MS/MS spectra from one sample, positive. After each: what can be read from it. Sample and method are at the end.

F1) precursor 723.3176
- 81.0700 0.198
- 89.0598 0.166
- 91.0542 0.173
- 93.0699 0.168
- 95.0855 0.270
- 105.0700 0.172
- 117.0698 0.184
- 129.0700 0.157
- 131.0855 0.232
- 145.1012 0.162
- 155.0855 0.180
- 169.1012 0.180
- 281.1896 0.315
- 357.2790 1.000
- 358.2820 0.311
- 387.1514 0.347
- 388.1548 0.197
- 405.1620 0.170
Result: Tentative formulas, best first: C31H51N2O17+ 0.39. Fragments with one fitting formula: 169.1012 C13H13+, 155.0855 C12H11+, 145.1012 C11H13+, 131.0855 C10H11+, 129.0700 C10H9+, 117.0698 C9H9+, 105.0700 C8H9+, 95.0855 C7H11+, 93.0699 C7H9+, 91.0542 C7H7+, 89.0598 C4H9O2+, 81.0700 C6H9+. Commonly read as 91.0542 (benzyl or tropylium), 89.0598 (polyethylene glycol unit), though other structures fit. Eluted at 343 s.

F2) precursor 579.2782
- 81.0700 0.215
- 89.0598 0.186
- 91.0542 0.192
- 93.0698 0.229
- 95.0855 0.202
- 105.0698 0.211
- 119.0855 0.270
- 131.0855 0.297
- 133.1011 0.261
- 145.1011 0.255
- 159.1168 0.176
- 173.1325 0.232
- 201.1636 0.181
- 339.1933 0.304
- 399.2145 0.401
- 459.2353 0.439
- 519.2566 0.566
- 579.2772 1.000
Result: Tentative composition C28H44NaO11+. Eluted at 343 s.
Peak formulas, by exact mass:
- 579.2772 precursor
- 519.2566 C26H40NaO9+ (C2H4O2 lost)
- 459.2353 C24H36NaO7+
- 399.2145 C22H32NaO5+
- 339.1933 C20H28NaO3+
- 201.1636 C15H21+
- 173.1325 C13H17+
- 159.1168 C12H15+
- 145.1011 C11H13+
- 131.0855 C10H11+
- 119.0855 C9H11+
- 105.0698 C8H9+
- 95.0855 C7H11+
- 93.0698 C7H9+
- 91.0542 C7H7+
- 89.0598 C4H9O2+
- 81.0700 C6H9+

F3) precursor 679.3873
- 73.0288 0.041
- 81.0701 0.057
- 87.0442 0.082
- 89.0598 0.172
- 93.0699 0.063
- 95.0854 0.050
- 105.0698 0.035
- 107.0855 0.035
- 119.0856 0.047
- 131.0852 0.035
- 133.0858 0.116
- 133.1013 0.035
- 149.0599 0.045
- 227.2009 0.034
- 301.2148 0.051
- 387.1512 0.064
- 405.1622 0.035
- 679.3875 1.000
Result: Fragments with one fitting formula: 131.0852 C10H11+, 119.0856 C9H11+, 107.0855 C8H11+, 105.0698 C8H9+, 95.0854 C7H11+, 93.0699 C7H9+, 89.0598 C4H9O2+, 87.0442 C4H7O2+, 81.0701 C6H9+, 73.0288 C3H5O2+. Commonly read as 89.0598 (polyethylene glycol unit), though other structures fit. Eluted at 343 s.

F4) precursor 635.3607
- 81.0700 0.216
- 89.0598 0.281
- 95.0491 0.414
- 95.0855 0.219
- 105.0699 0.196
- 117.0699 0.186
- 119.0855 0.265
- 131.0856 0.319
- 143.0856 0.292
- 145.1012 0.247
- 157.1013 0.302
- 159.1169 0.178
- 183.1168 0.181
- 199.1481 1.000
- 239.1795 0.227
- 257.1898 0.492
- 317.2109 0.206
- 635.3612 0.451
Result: Tentative composition C29H56NaO13+. Another ion of the same compound would help confirm this. Eluted at 345 s.
Peak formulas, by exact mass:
- 635.3612 precursor
- 317.2109 C20H29O3+
- 257.1898 C18H25O+
- 239.1795 C18H23+
- 199.1481 C15H19+
- 183.1168 C14H15+
- 159.1169 C12H15+
- 157.1013 C12H13+
- 145.1012 C11H13+
- 143.0856 C11H11+
- 131.0856 C10H11+
- 119.0855 C9H11+
- 117.0699 C9H9+
- 105.0699 C8H9+
- 95.0855 C7H11+
- 95.0491 C6H7O+
- 89.0598 C4H9O2+
- 81.0700 C6H9+

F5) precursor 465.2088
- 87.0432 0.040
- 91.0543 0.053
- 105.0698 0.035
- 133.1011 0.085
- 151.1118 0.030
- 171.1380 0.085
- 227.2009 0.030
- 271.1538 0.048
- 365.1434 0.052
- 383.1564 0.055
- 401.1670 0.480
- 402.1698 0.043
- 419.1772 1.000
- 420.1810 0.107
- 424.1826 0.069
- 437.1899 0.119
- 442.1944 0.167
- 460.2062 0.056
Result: Tentative formulas, best first: C19H33N2O11+ 0.11. Fragments with one fitting formula: 171.1380 C10H19O2+, 91.0543 C7H7+. Eluted at 345 s.

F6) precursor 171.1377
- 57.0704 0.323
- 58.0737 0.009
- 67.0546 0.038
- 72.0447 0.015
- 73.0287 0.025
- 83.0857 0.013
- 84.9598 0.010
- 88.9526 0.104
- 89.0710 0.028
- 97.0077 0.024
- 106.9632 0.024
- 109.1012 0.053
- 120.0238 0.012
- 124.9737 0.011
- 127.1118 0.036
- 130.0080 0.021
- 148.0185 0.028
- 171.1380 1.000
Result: Tentatively 2-hydroxyethyl octanoate, CCCCCCCC(=O)OCCO or a related isomer (C10H20O3, [M+H-H2O]+). Eluted at 346 s.
Ranked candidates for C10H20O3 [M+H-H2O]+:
- 2-hydroxyethyl octanoate, CCCCCCCC(=O)OCCO, p=28%
- not listed, p=72%
Peak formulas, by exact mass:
- 171.1380 precursor
- 127.1118 C8H15O+ (C2H4O lost)
- 109.1012 C8H13+ (C2H6O2 lost)
- 83.0857 C6H11+ (C4H8O2 lost)
- 73.0287 C3H5O2+ (C7H14 lost)
- 67.0546 C5H7+
- 57.0704 C4H9+

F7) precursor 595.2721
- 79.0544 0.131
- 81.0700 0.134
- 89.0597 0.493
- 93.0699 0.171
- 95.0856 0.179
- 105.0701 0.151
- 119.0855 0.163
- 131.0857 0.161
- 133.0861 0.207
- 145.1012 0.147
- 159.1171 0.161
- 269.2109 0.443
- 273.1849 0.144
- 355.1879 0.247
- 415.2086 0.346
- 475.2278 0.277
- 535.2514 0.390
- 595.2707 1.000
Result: Tentative formulas, best first: C25H43N2O14+ 0.14. Mass differences fit C2H4O2 to 535.2514, C6H12O6 to 415.2086. Fragments with one fitting formula: 159.1171 C12H15+, 145.1012 C11H13+, 131.0857 C10H11+, 119.0855 C9H11+, 105.0701 C8H9+, 95.0856 C7H11+, 93.0699 C7H9+, 89.0597 C4H9O2+, 81.0700 C6H9+, 79.0544 C6H7+. Commonly read as 89.0597 (polyethylene glycol unit), though other structures fit. Eluted at 347 s.

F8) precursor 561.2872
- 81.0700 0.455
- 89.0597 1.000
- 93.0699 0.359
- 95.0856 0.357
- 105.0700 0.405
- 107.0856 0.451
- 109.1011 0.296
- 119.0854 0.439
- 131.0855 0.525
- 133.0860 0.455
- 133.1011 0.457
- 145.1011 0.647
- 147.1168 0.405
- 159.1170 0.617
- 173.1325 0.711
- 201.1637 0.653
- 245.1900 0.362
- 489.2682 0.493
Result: Tentative composition C25H46NaO12+. Another ion of the same compound would help confirm this. Eluted at 347 s.
Peak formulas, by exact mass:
- 245.1900 C17H25O+
- 201.1637 C15H21+
- 173.1325 C13H17+
- 159.1170 C12H15+
- 147.1168 C11H15+
- 145.1011 C11H13+
- 131.0855 C10H11+
- 119.0854 C9H11+
- 109.1011 C8H13+
- 107.0856 C8H11+
- 105.0700 C8H9+
- 95.0856 C7H11+
- 93.0699 C7H9+
- 89.0597 C4H9O2+
- 81.0700 C6H9+

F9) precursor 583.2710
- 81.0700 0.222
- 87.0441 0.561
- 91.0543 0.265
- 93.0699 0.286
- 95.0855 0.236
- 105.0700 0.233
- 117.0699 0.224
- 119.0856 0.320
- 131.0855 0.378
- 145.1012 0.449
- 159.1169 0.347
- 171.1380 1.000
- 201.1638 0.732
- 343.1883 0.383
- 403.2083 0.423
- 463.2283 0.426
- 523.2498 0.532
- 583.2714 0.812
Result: C27H44NaO12+; most likely C27H44O12 as [M+Na]+. No structure assigned. Another ion of the same compound would help confirm this. Eluted at 348 s.
Peak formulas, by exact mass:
- 583.2714 precursor
- 523.2498 C25H40NaO10+ (C2H4O2 lost)
- 403.2083 C21H32NaO6+
- 343.1883 C19H28NaO4+
- 201.1638 C15H21+
- 171.1380 C10H19O2+
- 159.1169 C12H15+
- 145.1012 C11H13+
- 131.0855 C10H11+
- 119.0856 C9H11+
- 117.0699 C9H9+
- 105.0700 C8H9+
- 95.0855 C7H11+
- 93.0699 C7H9+
- 91.0543 C7H7+
- 87.0441 C4H7O2+
- 81.0700 C6H9+

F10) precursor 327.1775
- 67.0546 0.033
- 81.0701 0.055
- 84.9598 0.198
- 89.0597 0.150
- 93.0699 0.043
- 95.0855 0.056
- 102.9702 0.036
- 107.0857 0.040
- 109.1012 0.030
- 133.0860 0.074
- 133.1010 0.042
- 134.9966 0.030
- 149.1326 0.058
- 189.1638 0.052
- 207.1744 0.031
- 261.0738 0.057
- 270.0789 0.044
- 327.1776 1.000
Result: Tentative composition C15H28NaO6+. Another ion of the same compound would help confirm this. Eluted at 348 s.
Peak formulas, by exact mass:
- 327.1776 precursor
- 207.1744 C14H23O+
- 189.1638 C14H21+
- 149.1326 C11H17+
- 109.1012 C8H13+
- 107.0857 C8H11+
- 95.0855 C7H11+
- 93.0699 C7H9+
- 89.0597 C4H9O2+
- 81.0701 C6H9+
- 67.0546 C5H7+

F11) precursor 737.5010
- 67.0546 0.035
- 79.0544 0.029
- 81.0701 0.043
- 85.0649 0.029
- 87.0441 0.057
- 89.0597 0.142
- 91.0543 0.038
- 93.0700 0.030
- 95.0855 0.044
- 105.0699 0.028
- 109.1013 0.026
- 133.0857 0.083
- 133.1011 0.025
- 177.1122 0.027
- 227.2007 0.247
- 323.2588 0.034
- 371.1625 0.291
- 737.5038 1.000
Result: Tentative composition C36H74NaO13+. Another ion of the same compound would help confirm this. Eluted at 348 s.
Peak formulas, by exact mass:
- 737.5038 precursor
- 323.2588 C20H35O3+
- 227.2007 C14H27O2+
- 177.1122 C8H17O4+
- 109.1013 C8H13+
- 105.0699 C8H9+
- 95.0855 C7H11+
- 93.0700 C7H9+
- 91.0543 C7H7+
- 89.0597 C4H9O2+
- 87.0441 C4H7O2+
- 85.0649 C5H9O+
- 81.0701 C6H9+
- 79.0544 C6H7+
- 67.0546 C5H7+

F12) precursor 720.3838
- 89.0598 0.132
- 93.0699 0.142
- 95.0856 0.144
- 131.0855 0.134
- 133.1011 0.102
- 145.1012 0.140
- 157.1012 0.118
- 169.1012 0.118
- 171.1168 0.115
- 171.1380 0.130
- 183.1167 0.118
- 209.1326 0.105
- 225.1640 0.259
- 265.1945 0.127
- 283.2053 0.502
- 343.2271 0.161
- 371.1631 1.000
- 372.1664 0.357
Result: Fragments with one fitting formula: 171.1380 C10H19O2+, 171.1168 C13H15+, 169.1012 C13H13+, 157.1012 C12H13+, 145.1012 C11H13+, 131.0855 C10H11+, 95.0856 C7H11+, 93.0699 C7H9+, 89.0598 C4H9O2+. Eluted at 350 s.

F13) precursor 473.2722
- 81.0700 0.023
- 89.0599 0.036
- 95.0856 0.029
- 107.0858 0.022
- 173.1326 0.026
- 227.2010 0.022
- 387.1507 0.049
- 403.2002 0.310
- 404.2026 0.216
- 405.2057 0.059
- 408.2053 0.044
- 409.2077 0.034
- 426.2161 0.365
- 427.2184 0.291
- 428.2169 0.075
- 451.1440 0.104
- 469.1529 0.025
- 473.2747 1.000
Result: Ion formula C22H42NaO9+; adduct and structure open. This scan alone may not settle the call. Eluted at 350 s.

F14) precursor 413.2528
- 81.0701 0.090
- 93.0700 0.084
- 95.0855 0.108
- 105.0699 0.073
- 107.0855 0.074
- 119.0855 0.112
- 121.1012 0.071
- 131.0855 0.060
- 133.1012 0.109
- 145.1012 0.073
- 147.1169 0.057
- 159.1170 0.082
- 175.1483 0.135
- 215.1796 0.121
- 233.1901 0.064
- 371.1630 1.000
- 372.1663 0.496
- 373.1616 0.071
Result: Tentative composition C22H37O7+. Another ion of the same compound would help confirm this. Some main peaks are unassigned, so the spectrum may be mixed. Eluted at 351 s.

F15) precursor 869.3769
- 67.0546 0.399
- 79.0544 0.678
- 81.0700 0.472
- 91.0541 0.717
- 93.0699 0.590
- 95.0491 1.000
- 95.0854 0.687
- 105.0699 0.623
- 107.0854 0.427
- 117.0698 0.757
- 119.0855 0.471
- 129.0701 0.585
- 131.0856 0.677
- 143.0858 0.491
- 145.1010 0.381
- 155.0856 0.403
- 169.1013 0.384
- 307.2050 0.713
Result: Tentative composition C40H62NaO19+. The call may need more than this one scan. Eluted at 352 s.
Peak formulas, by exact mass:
- 307.2050 C22H27O+
- 169.1013 C13H13+
- 155.0856 C12H11+
- 145.1010 C11H13+
- 143.0858 C11H11+
- 131.0856 C10H11+
- 129.0701 C10H9+
- 119.0855 C9H11+
- 117.0698 C9H9+
- 107.0854 C8H11+
- 105.0699 C8H9+
- 95.0854 C7H11+
- 95.0491 C6H7O+
- 93.0699 C7H9+
- 91.0541 C7H7+
- 81.0700 C6H9+
- 79.0544 C6H7+
- 67.0546 C5H7+

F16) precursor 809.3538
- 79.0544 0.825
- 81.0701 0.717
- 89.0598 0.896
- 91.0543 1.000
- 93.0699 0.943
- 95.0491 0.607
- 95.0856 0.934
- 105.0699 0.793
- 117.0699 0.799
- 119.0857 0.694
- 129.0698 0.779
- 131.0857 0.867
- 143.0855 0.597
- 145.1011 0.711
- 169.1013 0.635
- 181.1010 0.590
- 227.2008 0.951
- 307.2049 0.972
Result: Fragments with one fitting formula: 169.1013 C13H13+, 145.1011 C11H13+, 143.0855 C11H11+, 131.0857 C10H11+, 129.0698 C10H9+, 119.0857 C9H11+, 117.0699 C9H9+, 105.0699 C8H9+, 95.0856 C7H11+, 95.0491 C6H7O+, 93.0699 C7H9+, 91.0543 C7H7+, 89.0598 C4H9O2+, 81.0701 C6H9+, 79.0544 C6H7+. Commonly read as 91.0543 (benzyl or tropylium), 89.0598 (polyethylene glycol unit), though other structures fit. Eluted at 353 s.

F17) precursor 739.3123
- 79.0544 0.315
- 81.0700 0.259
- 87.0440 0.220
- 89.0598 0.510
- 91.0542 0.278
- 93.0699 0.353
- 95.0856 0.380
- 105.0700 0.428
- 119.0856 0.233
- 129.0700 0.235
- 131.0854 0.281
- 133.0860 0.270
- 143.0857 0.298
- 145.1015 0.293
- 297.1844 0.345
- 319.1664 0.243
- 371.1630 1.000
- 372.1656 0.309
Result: Tentative formulas, best first: C31H51N2O18+ 0.55. If C31H51N2O18+: assigned ions: 371.1630 C25H23O3+, 319.1664 C17H23N2O4+, 297.1844 C20H25O2+, 145.1015 C11H13+, 143.0857 C11H11+, 131.0854 C10H11+, 129.0700 C10H9+, 119.0856 C9H11+, 105.0700 C8H9+, 95.0856 C7H11+, 93.0699 C7H9+, 91.0542 C7H7+, 89.0598 C4H9O2+, 87.0440 C4H7O2+, 81.0700 C6H9+, 79.0544 C6H7+. Eluted at 353 s.

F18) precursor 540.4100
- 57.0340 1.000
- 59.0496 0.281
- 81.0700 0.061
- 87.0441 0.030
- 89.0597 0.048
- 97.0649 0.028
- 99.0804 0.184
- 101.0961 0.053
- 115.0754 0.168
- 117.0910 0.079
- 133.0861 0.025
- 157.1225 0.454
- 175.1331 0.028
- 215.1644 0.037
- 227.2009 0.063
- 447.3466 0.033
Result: C27H58NO9+; most likely C27H54O9 as [M+NH4]+. No structure assigned. Class: Organooxygen compounds. Eluted at 353 s.
Ranked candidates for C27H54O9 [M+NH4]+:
- C=CCOCC(C)OCC(C)OCC(C)OCC(C)OCC(C)OCC(C)OCC(C)OCC(C)O (in silico), p=19%
- C=CCOC(C)COC(C)COC(C)COC(C)COC(C)COC(C)COC(C)COC(C)CO (in silico), p=3%
- not listed, p=78%
Peak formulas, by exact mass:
- 227.2009 C14H27O2+
- 157.1225 C9H17O2+
- 117.0910 C6H13O2+
- 115.0754 C6H11O2+
- 101.0961 C6H13O+
- 99.0804 C6H11O+
- 89.0597 C4H9O2+
- 81.0700 C6H9+
- 59.0496 C3H7O+
- 57.0340 C3H5O+

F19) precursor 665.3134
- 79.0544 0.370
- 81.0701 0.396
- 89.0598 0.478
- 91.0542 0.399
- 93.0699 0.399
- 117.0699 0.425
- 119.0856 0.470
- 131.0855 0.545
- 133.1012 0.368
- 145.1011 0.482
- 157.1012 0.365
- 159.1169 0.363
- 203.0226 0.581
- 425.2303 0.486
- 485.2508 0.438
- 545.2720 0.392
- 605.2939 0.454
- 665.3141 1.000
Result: C32H50NaO13+; most likely C32H50O13 as [M+Na]+. No structure assigned. Another ion of the same compound would help confirm this. Eluted at 353 s.
Peak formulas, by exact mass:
- 665.3141 precursor
- 605.2939 C30H46NaO11+ (C2H4O2 lost)
- 545.2720 C28H42NaO9+
- 485.2508 C26H38NaO7+
- 425.2303 C24H34NaO5+
- 159.1169 C12H15+
- 157.1012 C12H13+
- 145.1011 C11H13+
- 131.0855 C10H11+
- 119.0856 C9H11+
- 117.0699 C9H9+
- 93.0699 C7H9+
- 91.0542 C7H7+
- 89.0598 C4H9O2+
- 81.0701 C6H9+
- 79.0544 C6H7+

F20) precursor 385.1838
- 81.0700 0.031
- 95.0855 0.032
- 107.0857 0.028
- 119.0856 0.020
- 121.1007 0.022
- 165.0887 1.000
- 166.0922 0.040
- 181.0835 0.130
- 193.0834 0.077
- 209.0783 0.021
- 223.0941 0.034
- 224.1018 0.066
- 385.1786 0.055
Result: Tentative composition C17H30NaO8+. The call may need more than this one scan. Eluted at 354 s.
Peak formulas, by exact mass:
- 193.0834 C9H14NaO3+
- 181.0835 C8H14NaO3+
- 165.0887 C8H14NaO2+

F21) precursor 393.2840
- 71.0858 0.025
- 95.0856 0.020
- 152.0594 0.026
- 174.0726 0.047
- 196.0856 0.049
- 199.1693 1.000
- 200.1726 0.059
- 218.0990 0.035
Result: Tentatively CCCCCCCCCC(=O)OCCOCCOCCOCCOCCO (C20H40O7, [M+H]+). Eluted at 357 s.
Ranked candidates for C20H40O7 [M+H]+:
- CCCCCCCCCC(=O)OCCOCCOCCOCCOCCO, p=66%
- not listed, p=34%
Peak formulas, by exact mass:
- 199.1693 C12H23O2+

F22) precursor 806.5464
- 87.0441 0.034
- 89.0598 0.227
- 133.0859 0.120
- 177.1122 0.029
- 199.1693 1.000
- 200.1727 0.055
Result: Likely CCCCCCCCCC(=O)OCCOCCOCCOCCOCCOCCOCCOCCOCCOCCOCCOCCOCCOCCO (C38H76O16, [M+NH4]+). Eluted at 358 s.
Ranked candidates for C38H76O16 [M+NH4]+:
- CCCCCCCCCC(=O)OCCOCCOCCOCCOCCOCCOCCOCCOCCOCCOCCOCCOCCOCCO, p=73%
- not listed, p=27%
Peak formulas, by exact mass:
- 199.1693 C12H23O2+ from *CCOC(=O)CCCCCCCCC
- 89.0598 C4H9O2+ from *CCOCCO

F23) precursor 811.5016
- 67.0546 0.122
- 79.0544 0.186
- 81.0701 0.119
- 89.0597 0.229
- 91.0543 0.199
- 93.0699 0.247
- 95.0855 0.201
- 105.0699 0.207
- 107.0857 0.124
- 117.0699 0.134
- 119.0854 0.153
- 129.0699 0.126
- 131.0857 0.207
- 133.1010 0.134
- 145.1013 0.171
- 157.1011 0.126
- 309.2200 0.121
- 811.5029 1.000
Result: Tentatively CCCCCCCCCC(=O)OCCOCCOCCOCCOCCOCCOCCOCCOCCOCCOCCOCCOCCOCCO (C38H76O16, [M+Na]+). Another ion of the same compound would help confirm this. Eluted at 358 s.
Peak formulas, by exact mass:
- 811.5029 precursor
- 157.1011 C12H13+
- 145.1013 C11H13+
- 131.0857 C10H11+
- 129.0699 C10H9+
- 119.0854 C9H11+
- 117.0699 C9H9+
- 107.0857 C8H11+
- 105.0699 C8H9+
- 95.0855 C7H11+
- 93.0699 C7H9+
- 91.0543 C7H7+
- 89.0597 C4H9O2+
- 81.0701 C6H9+
- 79.0544 C6H7+
- 67.0546 C5H7+

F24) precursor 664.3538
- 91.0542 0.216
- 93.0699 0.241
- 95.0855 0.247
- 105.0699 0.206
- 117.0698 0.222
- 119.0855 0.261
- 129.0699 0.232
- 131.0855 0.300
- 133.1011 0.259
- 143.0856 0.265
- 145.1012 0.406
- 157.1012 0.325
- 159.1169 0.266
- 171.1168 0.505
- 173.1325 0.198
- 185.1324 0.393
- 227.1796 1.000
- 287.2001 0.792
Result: Tentative formulas, best first: C31H54NO14+ 0.74. The first would be C31H50O14 as [M+NH4]+. If C31H54NO14+: fragment formulas: 287.2001 C19H27O2+, 227.1796 C17H23+, 185.1324 C14H17+, 173.1325 C13H17+, 171.1168 C13H15+, 159.1169 C12H15+, 157.1012 C12H13+, 145.1012 C11H13+, 143.0856 C11H11+, 131.0855 C10H11+, 129.0699 C10H9+, 119.0855 C9H11+, 117.0698 C9H9+, 105.0699 C8H9+, 95.0855 C7H11+, 93.0699 C7H9+, 91.0542 C7H7+. Eluted at 360 s.

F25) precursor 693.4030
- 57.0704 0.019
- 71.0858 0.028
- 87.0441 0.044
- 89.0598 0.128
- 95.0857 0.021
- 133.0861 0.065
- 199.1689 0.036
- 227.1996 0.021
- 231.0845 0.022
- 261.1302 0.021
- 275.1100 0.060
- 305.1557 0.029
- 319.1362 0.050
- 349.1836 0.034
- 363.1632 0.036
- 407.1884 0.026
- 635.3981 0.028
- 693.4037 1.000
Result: Tentatively CCCCCCCCCC(=O)OCCOCCOCCOCCOCCOCCOCCOCCOCCOCCOCC(=O)O (C32H62O14, [M+Na]+). Eluted at 360 s.
Ranked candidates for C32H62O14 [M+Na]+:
- CCCCCCCCCC(=O)OCCOCCOCCOCCOCCOCCOCCOCCOCCOCCOCC(=O)O, p=58%
- not listed, p=42%
Peak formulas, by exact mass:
- 693.4037 precursor
- 407.1884 C16H32NaO10+
- 363.1632 C14H28NaO9+
- 349.1836 C14H30NaO8+
- 319.1362 C12H24NaO8+
- 275.1100 C10H20NaO7+
- 261.1302 C10H22NaO6+
- 231.0845 C8H16NaO6+
- 227.1996 C14H27O2+
- 199.1689 C12H23O2+
- 95.0857 C7H11+
- 89.0598 C4H9O2+
- 87.0441 C4H7O2+
- 71.0858 C5H11+
- 57.0704 C4H9+

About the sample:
Organism or sample type: Homo sapiens
Instrument: Q Exactive
Study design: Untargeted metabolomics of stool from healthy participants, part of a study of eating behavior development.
Clinical group: healthy
Method: C18 RP-UHPLC, Q Exactive, positive mode
Extract: ethanol-water (9:1)
Material: stool
Study: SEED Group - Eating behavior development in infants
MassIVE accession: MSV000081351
